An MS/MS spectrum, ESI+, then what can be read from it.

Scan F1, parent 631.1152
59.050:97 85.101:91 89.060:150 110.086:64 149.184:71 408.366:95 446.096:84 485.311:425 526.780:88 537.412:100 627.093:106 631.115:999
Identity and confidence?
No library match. No confident formula. Retention 7.1 min.

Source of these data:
Instrument: Q Exactive
Study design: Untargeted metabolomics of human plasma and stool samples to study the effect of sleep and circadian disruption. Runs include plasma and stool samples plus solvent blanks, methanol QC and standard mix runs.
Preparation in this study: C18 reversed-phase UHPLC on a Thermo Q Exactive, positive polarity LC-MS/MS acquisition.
Sample metadata: run type: pooled QC; method: C18 RP-UHPLC, positive mode, Q Exactive
Project: ONR HumanStudy
Tags: Sleep
